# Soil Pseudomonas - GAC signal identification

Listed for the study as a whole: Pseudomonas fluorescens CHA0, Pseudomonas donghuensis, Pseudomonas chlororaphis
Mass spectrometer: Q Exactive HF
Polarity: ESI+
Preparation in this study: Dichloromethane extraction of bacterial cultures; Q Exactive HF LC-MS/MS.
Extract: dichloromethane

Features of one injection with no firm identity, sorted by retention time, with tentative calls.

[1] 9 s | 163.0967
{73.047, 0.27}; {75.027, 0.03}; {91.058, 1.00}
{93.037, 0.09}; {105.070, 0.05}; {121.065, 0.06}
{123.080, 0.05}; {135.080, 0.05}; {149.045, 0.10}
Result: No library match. No confident formula.

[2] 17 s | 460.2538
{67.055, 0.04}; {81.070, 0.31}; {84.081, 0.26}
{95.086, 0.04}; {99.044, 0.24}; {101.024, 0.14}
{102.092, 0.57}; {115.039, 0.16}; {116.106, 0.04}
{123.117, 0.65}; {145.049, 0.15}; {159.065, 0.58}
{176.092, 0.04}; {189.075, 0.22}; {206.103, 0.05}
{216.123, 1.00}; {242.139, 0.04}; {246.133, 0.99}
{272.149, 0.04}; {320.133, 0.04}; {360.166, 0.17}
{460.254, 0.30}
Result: Ion C22H38NO9+, likely [M+H]+ of C22H37NO9; structure open. (p = 0.85).
Possible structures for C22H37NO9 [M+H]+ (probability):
COC(=O)CCC(=O)OC1CC(C)(C)N(CCOC(=O)CCC(=O)OCCO)C(C)(C)C1 (in silico) 20%
none of these 80%

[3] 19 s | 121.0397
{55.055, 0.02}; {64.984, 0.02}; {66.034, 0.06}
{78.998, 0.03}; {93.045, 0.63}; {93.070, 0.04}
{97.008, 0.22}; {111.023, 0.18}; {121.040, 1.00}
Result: Ion C6H5N2O+, likely [M+H]+ of C6H4N2O; structure open. (p = 0.80)

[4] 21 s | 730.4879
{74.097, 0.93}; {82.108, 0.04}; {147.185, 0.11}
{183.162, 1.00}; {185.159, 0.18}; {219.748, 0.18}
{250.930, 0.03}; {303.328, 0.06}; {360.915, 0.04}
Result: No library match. Tentative formulas, best first: C42H68NO9+, score 0.44. Low-mass fragments fit 74.097 C4H12N+.

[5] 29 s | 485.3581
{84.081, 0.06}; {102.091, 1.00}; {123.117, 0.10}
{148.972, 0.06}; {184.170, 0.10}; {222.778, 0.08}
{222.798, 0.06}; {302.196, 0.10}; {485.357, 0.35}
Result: [M+H]+ of C26H48N2O6, probably CC1(C)CC(OC(=O)CCC(=O)OC2CC(C)(C)N(CCO)C(C)(C)C2)CC(C)(C)N1CCO. Class: Piperidines. (p = 0.71).
Possible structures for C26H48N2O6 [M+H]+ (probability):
CC1(C)CC(OC(=O)CCC(=O)OC2CC(C)(C)N(CCO)C(C)(C)C2)CC(C)(C)N1CCO 71%
CCON1C(C)(C)CC(OC(=O)CCC(=O)OC2CC(C)(C)N(OCC)C(C)(C)C2)CC1(C)C 4%
none of these 25%

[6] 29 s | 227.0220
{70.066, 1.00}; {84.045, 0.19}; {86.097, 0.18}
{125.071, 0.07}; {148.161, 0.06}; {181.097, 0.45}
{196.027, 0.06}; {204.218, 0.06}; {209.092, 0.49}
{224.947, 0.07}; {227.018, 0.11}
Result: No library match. No confident formula. Low-mass fragments fit 84.045 C4H6NO+. Often a marker: 84.045 (glutamate or glutamine fragment); isomers are possible.

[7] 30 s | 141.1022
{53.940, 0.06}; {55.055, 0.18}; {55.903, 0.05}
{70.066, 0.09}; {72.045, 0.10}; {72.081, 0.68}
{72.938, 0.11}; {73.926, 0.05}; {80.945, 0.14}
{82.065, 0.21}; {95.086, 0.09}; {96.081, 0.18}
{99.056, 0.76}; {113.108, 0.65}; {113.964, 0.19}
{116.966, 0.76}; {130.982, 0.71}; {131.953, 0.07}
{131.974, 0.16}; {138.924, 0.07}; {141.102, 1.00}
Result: Composition C7H13N2O+; not identified further. May be an in-source fragment. (p = 1.00)

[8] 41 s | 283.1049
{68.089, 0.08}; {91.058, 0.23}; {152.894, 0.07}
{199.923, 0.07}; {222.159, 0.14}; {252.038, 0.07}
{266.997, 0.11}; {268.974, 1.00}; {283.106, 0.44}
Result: Composition C14H16N2NaO3+; not identified further. This ion alone may not settle the call. Much of the strong signal is not assigned to this ion.

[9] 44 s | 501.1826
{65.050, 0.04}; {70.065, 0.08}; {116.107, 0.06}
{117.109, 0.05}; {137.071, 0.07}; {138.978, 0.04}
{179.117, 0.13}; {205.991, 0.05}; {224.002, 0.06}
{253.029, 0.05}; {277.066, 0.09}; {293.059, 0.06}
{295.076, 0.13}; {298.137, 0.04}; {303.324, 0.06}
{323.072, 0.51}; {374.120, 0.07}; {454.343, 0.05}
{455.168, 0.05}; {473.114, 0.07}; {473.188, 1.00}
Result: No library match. No confident formula. Neutral losses: CO to 473.188. Low-mass fragments fit 137.071 C7H9N2O+, 116.107 C6H14NO+, 70.065 C4H8N+.

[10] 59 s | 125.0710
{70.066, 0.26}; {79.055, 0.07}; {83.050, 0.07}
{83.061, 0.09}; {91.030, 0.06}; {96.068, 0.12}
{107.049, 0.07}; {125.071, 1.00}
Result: Tentative composition C6H9N2O+. May be an in-source fragment. (p = 0.86)

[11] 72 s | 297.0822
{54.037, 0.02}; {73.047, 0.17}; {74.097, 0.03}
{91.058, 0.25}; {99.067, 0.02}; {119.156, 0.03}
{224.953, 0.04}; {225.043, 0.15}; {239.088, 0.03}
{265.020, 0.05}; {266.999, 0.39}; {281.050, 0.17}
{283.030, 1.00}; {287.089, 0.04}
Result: Reads as iron adduct ion (FeC10H25O4S+). (p = 0.68)

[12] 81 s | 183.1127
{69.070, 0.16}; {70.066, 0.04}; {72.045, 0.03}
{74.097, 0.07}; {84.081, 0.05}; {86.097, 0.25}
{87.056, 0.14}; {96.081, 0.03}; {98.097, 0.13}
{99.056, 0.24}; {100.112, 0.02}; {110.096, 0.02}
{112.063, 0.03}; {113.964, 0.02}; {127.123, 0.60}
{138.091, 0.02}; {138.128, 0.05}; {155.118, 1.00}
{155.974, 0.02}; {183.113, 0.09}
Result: Tentative composition C9H15N2O2+. (p = 0.76).
Possible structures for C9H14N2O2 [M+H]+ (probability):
Cyclo-(dehydroAla-Ile), C=C1NC(=O)C(C(C)CC)NC1=O 8%
Cyclo(dehydroala-Leu), C=C1NC(=O)C(CC(C)C)NC1=O 5%
none of these 87%

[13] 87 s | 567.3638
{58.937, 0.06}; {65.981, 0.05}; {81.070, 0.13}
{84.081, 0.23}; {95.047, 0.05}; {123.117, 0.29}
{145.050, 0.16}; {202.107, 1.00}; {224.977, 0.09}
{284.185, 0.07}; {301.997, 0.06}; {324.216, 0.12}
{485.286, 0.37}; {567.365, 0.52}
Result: Ion C30H51N2O8+, likely [M+H]+ of C30H50N2O8; structure open. (p = 0.87)

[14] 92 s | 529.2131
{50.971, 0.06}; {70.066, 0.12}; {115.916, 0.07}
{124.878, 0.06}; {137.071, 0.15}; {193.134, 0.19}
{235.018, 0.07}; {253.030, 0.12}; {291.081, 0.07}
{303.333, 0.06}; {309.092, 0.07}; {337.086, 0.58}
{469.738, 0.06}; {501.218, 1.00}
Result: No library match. No confident formula. Neutral losses: CO to 501.218. Low-mass fragments fit 137.071 C7H9N2O+, 70.066 C4H8N+.

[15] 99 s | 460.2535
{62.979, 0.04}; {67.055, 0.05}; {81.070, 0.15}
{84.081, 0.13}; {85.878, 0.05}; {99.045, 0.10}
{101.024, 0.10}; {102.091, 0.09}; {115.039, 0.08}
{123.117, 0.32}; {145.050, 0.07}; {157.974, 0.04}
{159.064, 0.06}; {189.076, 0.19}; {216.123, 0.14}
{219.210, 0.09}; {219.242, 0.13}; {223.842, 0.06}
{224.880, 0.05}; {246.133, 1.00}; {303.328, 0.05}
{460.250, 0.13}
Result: Ion C22H38NO9+, likely [M+H]+ of C22H37NO9; structure open. (p = 0.85).
Possible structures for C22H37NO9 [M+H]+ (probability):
COC(=O)CCC(=O)OC1CC(C)(C)N(CCOC(=O)CCC(=O)OCCO)C(C)(C)C1 (in silico) 20%
none of these 80%

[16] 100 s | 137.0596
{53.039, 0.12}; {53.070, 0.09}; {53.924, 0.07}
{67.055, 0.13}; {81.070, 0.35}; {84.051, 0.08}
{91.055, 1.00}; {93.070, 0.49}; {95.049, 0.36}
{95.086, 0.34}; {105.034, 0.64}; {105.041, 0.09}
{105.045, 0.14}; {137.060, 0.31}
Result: [M+H]+ of C8H8O2; best candidate, uncertain: Methyl benzoate, COC(=O)c1ccccc1. Class: Benzene and substituted derivatives. (p = 0.64).
Possible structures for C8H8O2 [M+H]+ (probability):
Methyl benzoate, COC(=O)c1ccccc1 64%
none of these 36%

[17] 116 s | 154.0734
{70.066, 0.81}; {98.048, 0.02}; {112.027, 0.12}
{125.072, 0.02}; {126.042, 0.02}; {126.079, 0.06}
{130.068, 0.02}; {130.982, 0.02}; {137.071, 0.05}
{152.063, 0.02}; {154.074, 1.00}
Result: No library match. No confident formula. Neutral losses: C3H6 to 112.027. Low-mass fragments fit 137.071 C7H9N2O+.

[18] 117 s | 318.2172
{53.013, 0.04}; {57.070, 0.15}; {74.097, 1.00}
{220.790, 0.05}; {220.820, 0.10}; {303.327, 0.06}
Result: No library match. Tentative formulas, best first: C18H28N3O2+, score 0.51. Top candidate: [M+H]+ of C18H27N3O2. Low-mass fragments fit 74.097 C4H12N+, 57.070 C4H9+.

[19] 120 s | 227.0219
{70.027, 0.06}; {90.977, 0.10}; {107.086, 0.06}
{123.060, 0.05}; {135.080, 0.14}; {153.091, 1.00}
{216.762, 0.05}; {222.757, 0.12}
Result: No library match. No confident formula.

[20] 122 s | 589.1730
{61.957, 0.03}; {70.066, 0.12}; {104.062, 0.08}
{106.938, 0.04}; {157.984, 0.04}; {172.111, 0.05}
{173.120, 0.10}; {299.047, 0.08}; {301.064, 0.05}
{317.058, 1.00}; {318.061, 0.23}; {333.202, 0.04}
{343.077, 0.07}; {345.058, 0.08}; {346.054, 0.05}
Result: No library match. No confident formula. Low-mass fragments fit 70.066 C4H8N+.

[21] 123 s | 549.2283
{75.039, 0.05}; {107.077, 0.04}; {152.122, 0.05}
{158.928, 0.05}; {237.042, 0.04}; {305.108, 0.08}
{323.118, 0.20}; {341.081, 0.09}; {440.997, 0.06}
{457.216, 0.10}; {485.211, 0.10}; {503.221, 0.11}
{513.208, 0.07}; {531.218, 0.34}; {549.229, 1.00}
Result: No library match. No confident formula. Neutral losses: H2O to 531.218, 2 H2O to 513.208.

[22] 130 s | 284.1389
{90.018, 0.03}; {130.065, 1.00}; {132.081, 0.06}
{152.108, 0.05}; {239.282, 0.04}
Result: Tentatively cyclo(L-Trp-L-Pro), O=C1NC(Cc2c[nH]c3ccccc23)C(=O)N2CCCC12 or a related isomer (C16H17N3O2, [M+H]+). (p = 0.52).
Possible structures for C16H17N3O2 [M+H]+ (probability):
cyclo(L-Trp-L-Pro), O=C1NC(Cc2c[nH]c3ccccc23)C(=O)N2CCCC12 41%
O=C1NC(Cc2cc3ccccc3[nH]2)C(=O)N2CCCC12 4%
none of these 55%
